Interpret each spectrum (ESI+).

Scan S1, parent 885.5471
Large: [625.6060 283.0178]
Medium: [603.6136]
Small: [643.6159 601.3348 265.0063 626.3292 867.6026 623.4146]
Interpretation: Ion formula probably C45H83NaO13P+. A better scan would help confirm this. RT 17.3 min.

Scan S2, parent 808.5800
Large: [184.0737 [C5H15NO4P+]]
Medium: [146.9821 624.5052 602.5236]
Small: [625.5093 748.4991 623.5025 603.5273 749.5015 125.0001 147.9855 601.5203]
Interpretation: Tentatively the lipid PC 38:5 (C46H82NO8P, [M+H]+). RT 19.3 min.

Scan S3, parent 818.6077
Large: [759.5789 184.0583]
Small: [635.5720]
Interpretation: Composition C48H85NO7P+; not identified further. A better scan would help confirm this. Some main peaks are unassigned, so the spectrum may be mixed. RT 19.7 min.

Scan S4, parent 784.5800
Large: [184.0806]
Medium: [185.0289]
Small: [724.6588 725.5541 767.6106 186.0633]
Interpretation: Ion formula probably C44H83NO8P+. A better scan would help confirm this. RT 17.9 min.

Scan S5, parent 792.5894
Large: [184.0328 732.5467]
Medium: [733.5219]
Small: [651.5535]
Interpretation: Ion formula probably C46H83NO7P+. RT 19.5 min.

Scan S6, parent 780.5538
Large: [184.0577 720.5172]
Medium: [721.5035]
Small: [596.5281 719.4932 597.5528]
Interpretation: Ion formula probably C44H79NO8P+. A better scan would help confirm this. RT 17.5 min.

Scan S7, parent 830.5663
Large: [647.5013]
Medium: [146.9820 [C2H5NaO4P+] 625.5196 771.4944 [C43H73NaO8P+ (loss of C3H9N)]]
Small: [339.2896 [C21H39O3+] 830.5690 [precursor] 489.2380]
Interpretation: Ion C46H82NNaO8P+, likely [M+Na]+ of C46H82NO8P; structure open. RT 18.9 min.

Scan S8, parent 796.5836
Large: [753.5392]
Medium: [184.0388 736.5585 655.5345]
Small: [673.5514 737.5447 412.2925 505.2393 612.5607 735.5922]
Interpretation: Ion formula probably C45H83NO8P+. A better scan would help confirm this. RT 19.9 min.

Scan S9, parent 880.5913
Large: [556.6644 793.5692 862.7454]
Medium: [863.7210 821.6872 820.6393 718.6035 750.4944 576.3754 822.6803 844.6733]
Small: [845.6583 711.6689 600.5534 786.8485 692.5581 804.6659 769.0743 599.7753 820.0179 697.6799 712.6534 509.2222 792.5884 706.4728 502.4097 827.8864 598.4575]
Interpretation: Ion formula probably C45H87NO13P+. RT 17.2 min.

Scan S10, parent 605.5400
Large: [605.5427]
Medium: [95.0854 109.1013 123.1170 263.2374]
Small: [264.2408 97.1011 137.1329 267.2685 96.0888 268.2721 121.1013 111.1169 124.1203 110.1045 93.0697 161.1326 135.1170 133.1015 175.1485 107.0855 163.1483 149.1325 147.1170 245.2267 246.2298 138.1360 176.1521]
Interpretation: Low-mass fragments fit 163.1483 C12H19+, 161.1326 C12H17+, 149.1325 C11H17+, 147.1170 C11H15+, 137.1329 C10H17+, 135.1170 C10H15+, 133.1015 C10H13+, 123.1170 C9H15+, 121.1013 C9H13+, 111.1169 C8H15+, 109.1013 C8H13+, 107.0855 C8H11+, 97.1011 C7H13+, 95.0854 C7H11+, 93.0697 C7H9+. Ranked ion formulas (unconfirmed): C41H69N2O+ (score 0.13, explains 77%). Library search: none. RT 17.3 min.

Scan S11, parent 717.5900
Large: [184.0435]
Small: [593.5479 699.6274 592.5692 [C38H74NO3+] 576.5349 [C37H70NO3+]]
Interpretation: Likely the lipid SM 35:1;O2 (C40H81N2O6P, [M+H]+). A better scan would help confirm this. RT 19.3 min.

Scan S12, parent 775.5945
Large: [146.9820 592.5297 [C37H70NO4+] 570.5480 [C35H72NO4+]]
Medium: [716.5225 [C39H75NO8P+ (loss of C3H9N)]]
Small: [775.5961 [precursor] 474.2978 [C24H45NO6P+] 591.5234 184.0737 272.2970 225.2217 427.2221]
Interpretation: Ion formula probably C42H84N2O8P+. A better scan would help confirm this. RT 19.5 min.

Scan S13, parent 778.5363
Large: [146.9821 [C2H5NaO4P+] 595.4713]
Medium: [573.4886 719.4637 [C39H69NaO8P+ (loss of C3H9N)]]
Small: [463.2228 [C23H37NaO6P+] 778.5377 [precursor] 184.0736 441.2392 500.3147]
Interpretation: Ion formula probably C42H78NNaO8P+. Class: Glycerophospholipids. RT 17.6 min.

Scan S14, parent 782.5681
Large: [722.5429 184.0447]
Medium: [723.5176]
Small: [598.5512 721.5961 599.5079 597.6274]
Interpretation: Ion formula probably C44H81NO8P+. A better scan would help confirm this. RT 18.9 min.

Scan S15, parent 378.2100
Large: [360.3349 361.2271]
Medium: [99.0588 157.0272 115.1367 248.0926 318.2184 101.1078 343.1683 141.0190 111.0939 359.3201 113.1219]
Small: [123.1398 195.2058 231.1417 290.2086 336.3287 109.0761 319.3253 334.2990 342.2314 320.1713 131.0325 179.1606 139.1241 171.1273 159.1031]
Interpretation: Low-mass fragments fit 141.0190 C6H5O4+, 109.0761 C6H9N2+, 101.1078 C5H13N2+. No formula scored well. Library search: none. RT 18.0 min.

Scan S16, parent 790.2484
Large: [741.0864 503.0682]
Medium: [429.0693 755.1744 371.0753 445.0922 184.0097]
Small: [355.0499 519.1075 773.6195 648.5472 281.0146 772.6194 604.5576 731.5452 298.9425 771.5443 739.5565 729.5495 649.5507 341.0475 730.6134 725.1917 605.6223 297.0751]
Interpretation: Reads as siloxane background ion. A better scan would help confirm this. RT 17.2 min.

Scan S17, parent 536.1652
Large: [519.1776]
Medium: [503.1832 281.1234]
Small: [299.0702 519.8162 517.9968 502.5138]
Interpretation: Reads as siloxane background ion. A better scan would help confirm this. RT 18.7 min.

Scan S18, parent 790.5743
Large: [184.0396 [C11H6NO2+]]
Small: [550.3513 605.6091 649.5912 [C45H77O2+] 662.4477 502.4349 650.7457 504.3865 478.3796 731.6894]
Interpretation: Likely the lipid PC O-38:7 (C46H80NO7P, [M+H]+). A better scan would help confirm this. RT 19.2 min.

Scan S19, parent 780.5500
Large: [597.4858 146.9820 [C2H5NaO4P+] 721.4786 [C39H71NaO8P+ (loss of C3H9N)]]
Medium: [575.5042 780.5519 [precursor]]
Small: [465.2382]
Interpretation: Ion C42H80NNaO8P+, likely [M+Na]+ of C42H80NO8P; structure open. RT 18.9 min.

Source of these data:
Organism: Homo sapiens
Instrument: LTQ Velos ETD
Study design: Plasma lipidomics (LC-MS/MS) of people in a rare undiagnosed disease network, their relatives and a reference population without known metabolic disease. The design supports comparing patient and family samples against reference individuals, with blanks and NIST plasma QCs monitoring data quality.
Material: blood plasma
Method: LC-MS/MS lipidomics positive mode
Clinical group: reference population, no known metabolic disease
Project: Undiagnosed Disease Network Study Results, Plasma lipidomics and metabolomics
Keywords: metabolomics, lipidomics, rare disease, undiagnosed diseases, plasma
